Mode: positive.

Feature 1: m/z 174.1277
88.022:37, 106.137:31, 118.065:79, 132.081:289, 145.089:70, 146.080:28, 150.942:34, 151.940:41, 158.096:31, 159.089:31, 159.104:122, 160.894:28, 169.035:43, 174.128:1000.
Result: Ion C12H16N+, likely [M+H]+ of C12H15N; structure open. This scan alone may not settle the call. Confidence 0.93. Observed at 11.1 min.
Candidates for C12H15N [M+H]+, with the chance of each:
2,2,4-Trimethyl-1,2-dihydroquinoline, CC1=CC(C)(C)Nc2ccccc21: 19%
none of these: 81%
Fragment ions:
174.128 C12H16N+ (precursor)
159.104 C11H13N+•
158.096 C11H12N+ loss of CH4
145.089 C10H11N+•
132.081 C9H10N+ loss of C3H6
118.065 C8H8N+ loss of C4H8

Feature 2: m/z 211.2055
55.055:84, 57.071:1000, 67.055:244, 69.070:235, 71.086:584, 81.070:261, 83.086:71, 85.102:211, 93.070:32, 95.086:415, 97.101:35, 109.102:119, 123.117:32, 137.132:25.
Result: [M+H-H2O]+ of C14H28O2; a weak lead is Myristic acid, CCCCCCCCCCCCCC(=O)O or something close to it. Class: Fatty Acyls. Confidence 0.67. Observed at 11.2 min.
Candidates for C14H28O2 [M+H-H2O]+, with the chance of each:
Myristic acid, CCCCCCCCCCCCCC(=O)O: 67%
2-hydroxytetradecan-5-one, CCCCCCCCCC(=O)CCC(C)O: 8%
1-hydroxytetradecan-4-one, CCCCCCCCCCC(=O)CCCO: 5%
none of these: 20%
Fragment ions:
109.102 C8H13+
95.086 C7H11+
85.102 C6H13+
83.086 C6H11+
81.070 C6H9+
71.086 C5H11+
69.070 C5H9+
67.055 C5H7+
57.071 C4H9+
55.055 C4H7+

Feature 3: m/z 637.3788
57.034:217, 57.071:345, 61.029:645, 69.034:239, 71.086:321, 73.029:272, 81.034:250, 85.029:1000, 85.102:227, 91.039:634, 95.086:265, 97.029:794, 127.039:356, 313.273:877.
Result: Ion formula probably C31H57O13+. Observed at 11.2 min.
Fragment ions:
127.039 C6H7O3+
97.029 C5H5O2+
95.086 C7H11+
91.039 C3H7O3+
85.102 C6H13+
85.029 C4H5O2+
81.034 C5H5O+
73.029 C3H5O2+
71.086 C5H11+
69.034 C4H5O+
61.029 C2H5O2+
57.071 C4H9+
57.034 C3H5O+

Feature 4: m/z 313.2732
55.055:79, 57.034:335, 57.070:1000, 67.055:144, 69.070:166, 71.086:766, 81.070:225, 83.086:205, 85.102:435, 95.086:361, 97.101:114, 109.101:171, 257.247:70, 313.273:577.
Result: Likely the lipid MG 16:0 (C19H38O4, [M+H-H2O]+). Confidence 0.84. Observed at 11.3 min.
Fragment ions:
313.273 C19H37O3+ (precursor)
257.247 C16H33O2+ loss of C3H4O
109.101 C8H13+
97.101 C7H13+
95.086 C7H11+
85.102 C6H13+
83.086 C6H11+
81.070 C6H9+
71.086 C5H11+
69.070 C5H9+
67.055 C5H7+
57.070 C4H9+
57.034 C3H5O+
55.055 C4H7+

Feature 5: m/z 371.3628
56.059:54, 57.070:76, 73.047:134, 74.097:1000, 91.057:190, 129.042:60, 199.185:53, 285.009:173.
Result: Ion formula probably C22H47N2O2+. Confidence 0.78. Observed at 11.3 min.
Fragment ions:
74.097 C4H12N+
57.070 C4H9+

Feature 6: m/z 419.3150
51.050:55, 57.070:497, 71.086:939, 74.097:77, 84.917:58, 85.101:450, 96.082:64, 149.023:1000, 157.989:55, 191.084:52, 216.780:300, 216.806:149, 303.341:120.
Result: Fragments with one fitting formula: 149.023 C8H5O3+, 85.101 C6H13+, 74.097 C4H12N+, 71.086 C5H11+. Possible markers: 149.023 (phthalate). No formula scored well. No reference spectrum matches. Observed at 11.3 min.

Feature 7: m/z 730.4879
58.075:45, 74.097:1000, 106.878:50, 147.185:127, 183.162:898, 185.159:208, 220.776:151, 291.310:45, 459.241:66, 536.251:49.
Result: Fragments with one fitting formula: 74.097 C4H12N+. Tentative formulas, best first: C42H68NO9+ 0.36. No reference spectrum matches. Observed at 11.4 min.

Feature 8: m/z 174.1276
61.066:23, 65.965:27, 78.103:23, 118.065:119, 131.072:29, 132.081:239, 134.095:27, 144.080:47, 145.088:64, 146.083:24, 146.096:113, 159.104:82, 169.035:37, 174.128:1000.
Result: Likely 2,2,4-Trimethyl-1,2-dihydroquinoline, CC1=CC(C)(C)Nc2ccccc21 (C12H15N, [M+H]+). Class: Quinolines and derivatives. Confidence 0.83. Observed at 11.5 min.
Candidates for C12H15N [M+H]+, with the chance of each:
2,2,4-Trimethyl-1,2-dihydroquinoline, CC1=CC(C)(C)Nc2ccccc21: 83%
none of these: 17%
Fragment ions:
174.128 C12H16N+ (precursor)
159.104 C11H13N+•
146.096 C10H12N+ loss of C2H4
145.088 C10H11N+•
144.080 C10H10N+ loss of C2H6
132.081 C9H10N+ loss of C3H6
118.065 C8H8N+ loss of C4H8

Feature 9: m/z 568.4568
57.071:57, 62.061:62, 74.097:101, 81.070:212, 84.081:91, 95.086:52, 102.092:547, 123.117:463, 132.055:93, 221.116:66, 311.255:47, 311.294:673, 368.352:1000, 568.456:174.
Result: Ion C33H62NO6+, likely [M+H]+ of C33H61NO6; structure open. Class: Fatty Acyls. Confidence 0.97. Observed at 11.5 min.
Candidates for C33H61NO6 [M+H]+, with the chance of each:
CCCCCCCCCCCCCCCCCC(=O)OCCN1C(C)(C)CC(OC(=O)CCC(=O)O)CC1(C)C (in silico): 22%
none of these: 78%
Fragment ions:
568.456 C33H62NO6+ (precursor)
311.294 C20H39O2+
123.117 C9H15+
102.092 C5H12NO+
95.086 C7H11+
84.081 C5H10N+
81.070 C6H9+
74.097 C4H12N+
62.061 C2H8NO+
57.071 C4H9+

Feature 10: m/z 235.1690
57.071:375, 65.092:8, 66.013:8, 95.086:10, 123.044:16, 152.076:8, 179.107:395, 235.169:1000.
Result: Likely 3,5-Ditert-butyl-4-hydroxybenzaldehyde, CC(C)(C)c1cc(C=O)cc(C(C)(C)C)c1O (C15H22O2, [M+H]+). Confidence 0.88. Observed at 11.6 min.
Candidates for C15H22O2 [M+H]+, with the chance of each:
3,5-Ditert-butyl-4-hydroxybenzaldehyde, CC(C)(C)c1cc(C=O)cc(C(C)(C)C)c1O: 88%
3,5-Di-tert-butylsalicylaldehyde, CC(C)(C)c1cc(C=O)c(O)c(C(C)(C)C)c1: 6%
none of these: 6%
Fragment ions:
235.169 C15H23O2+ (precursor)
179.107 C11H15O2+ loss of C4H8
57.071 C4H9+

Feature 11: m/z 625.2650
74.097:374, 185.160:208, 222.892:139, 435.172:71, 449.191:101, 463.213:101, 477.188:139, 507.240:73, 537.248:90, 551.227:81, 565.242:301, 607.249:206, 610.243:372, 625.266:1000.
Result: Composition C35H37N4O7+; not identified further. This scan alone may not settle the call. Observed at 11.7 min.

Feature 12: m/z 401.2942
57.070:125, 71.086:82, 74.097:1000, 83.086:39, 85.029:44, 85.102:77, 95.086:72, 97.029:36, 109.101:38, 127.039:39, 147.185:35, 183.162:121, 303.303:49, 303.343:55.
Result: Fragments with one fitting formula: 95.086 C7H11+, 85.102 C6H13+, 74.097 C4H12N+, 57.070 C4H9+. Tentative formulas, best first: C28H37N2+ 0.17. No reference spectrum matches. Observed at 11.7 min.

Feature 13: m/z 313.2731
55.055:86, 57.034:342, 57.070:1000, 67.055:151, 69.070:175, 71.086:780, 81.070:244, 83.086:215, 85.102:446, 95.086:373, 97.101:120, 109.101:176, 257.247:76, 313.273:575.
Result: Likely the lipid MG 16:0 (C19H38O4, [M+H-H2O]+). Confidence 0.84. Observed at 11.7 min.
Fragment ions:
313.273 C19H37O3+ (precursor)
109.101 C8H13+
97.101 C7H13+
95.086 C7H11+
85.102 C6H13+
83.086 C6H11+
81.070 C6H9+
71.086 C5H11+
69.070 C5H9+
67.055 C5H7+
57.070 C4H9+
57.034 C3H5O+
55.055 C4H7+

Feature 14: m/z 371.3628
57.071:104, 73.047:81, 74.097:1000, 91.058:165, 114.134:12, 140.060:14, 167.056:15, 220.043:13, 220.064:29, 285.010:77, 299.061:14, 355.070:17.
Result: Ion formula probably C22H47N2O2+. Confidence 0.78. Observed at 11.8 min.
Fragment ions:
74.097 C4H12N+
57.071 C4H9+

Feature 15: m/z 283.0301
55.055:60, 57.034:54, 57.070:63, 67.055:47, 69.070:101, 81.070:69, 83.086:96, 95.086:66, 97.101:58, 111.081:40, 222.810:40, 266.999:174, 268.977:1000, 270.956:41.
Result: Reads as inorganic or metal-containing ion. This scan alone may not settle the call. Confidence 0.78. Observed at 11.8 min.

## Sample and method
Sample origin: Synechococcus elongatus
Instrument: Q Exactive HF
Preparation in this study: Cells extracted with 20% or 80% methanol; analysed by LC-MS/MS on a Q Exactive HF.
Strain: PCC 7942
Extract: 80% methanol
Genotype: cutA knockout
Project: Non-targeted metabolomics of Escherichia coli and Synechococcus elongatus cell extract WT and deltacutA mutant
Tags: CutA, PII-like
